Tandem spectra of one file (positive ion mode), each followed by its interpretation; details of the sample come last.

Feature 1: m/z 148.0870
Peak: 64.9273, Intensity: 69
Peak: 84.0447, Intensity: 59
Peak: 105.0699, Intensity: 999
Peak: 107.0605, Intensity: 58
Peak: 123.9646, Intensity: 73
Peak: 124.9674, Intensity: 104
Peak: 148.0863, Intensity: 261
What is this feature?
C8H10N3+; most likely C8H9N3 as [M+H]+. No structure assigned. Retention time: 510 s.

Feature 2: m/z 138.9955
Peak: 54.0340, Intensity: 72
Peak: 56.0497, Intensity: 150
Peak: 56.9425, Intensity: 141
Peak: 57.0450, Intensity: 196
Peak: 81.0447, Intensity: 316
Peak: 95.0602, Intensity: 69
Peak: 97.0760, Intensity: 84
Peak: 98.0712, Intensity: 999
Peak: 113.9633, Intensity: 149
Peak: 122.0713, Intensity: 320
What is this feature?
Reads as iron adduct ion (FeC4H7N2+). A better scan would help confirm this. Retention time: 512 s.

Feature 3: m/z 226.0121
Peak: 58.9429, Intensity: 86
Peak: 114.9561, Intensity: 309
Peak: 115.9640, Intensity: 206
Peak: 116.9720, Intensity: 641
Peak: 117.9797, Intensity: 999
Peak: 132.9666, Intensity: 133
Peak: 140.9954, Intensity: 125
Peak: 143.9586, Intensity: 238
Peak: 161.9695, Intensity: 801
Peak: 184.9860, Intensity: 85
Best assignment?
Reads as inorganic or metal-containing ion. Retention time: 512 s.

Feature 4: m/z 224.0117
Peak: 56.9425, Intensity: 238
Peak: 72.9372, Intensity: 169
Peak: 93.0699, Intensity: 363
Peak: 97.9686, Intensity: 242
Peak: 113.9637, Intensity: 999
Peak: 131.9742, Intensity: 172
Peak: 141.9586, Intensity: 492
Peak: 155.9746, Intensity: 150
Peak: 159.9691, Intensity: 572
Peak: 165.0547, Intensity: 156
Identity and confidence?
Reads as inorganic or metal-containing ion. Retention time: 514 s.

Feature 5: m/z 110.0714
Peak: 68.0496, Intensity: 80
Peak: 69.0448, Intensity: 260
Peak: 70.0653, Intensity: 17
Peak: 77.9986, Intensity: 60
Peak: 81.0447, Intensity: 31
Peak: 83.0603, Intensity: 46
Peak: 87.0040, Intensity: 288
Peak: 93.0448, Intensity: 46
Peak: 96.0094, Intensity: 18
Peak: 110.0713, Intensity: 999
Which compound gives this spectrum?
Composition C5H8N3+; not identified further. Retention time: 514 s.
Peak assignments: m/z 110.0713 C5H8N3+ precursor; m/z 93.0448 C5H5N2+ (loss of NH3); m/z 83.0603 C4H7N2+ (loss of HCN); m/z 81.0447 C4H5N2+ (loss of CH3N); m/z 70.0653 C4H8N+ (loss of CN2); m/z 69.0448 C3H5N2+ (loss of C2H3N); m/z 68.0496 C4H6N+ (loss of CH2N2)

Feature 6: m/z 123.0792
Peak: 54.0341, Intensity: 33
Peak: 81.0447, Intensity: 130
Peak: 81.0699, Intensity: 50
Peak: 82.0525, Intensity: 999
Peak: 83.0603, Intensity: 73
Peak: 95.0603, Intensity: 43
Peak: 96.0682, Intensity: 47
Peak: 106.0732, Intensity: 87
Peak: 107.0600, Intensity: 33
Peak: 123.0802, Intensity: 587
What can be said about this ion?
By mass alone: 83.0603 C4H7N2+, 81.0699 C6H9+, 81.0447 C4H5N2+. Formula: undetermined. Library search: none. Retention time: 517 s.

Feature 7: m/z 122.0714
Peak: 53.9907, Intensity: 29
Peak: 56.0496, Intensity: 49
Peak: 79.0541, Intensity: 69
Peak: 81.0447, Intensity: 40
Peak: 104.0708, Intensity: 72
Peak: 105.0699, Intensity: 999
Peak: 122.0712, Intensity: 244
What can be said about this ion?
Composition C6H8N3+; not identified further. A better scan would help confirm this. Much of the strong signal is not assigned to this ion. Retention time: 518 s.

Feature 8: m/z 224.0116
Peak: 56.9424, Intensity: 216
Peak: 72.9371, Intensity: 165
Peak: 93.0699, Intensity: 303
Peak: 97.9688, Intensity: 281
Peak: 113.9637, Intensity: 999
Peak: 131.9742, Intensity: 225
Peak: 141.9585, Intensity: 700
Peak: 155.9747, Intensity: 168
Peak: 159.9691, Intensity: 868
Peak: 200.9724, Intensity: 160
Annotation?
Reads as inorganic or metal-containing ion. Retention time: 518 s.

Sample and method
Mass spectrometer: Q Exactive
Study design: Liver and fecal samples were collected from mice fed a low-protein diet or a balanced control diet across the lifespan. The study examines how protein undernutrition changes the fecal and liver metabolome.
Run type: blank
Dataset: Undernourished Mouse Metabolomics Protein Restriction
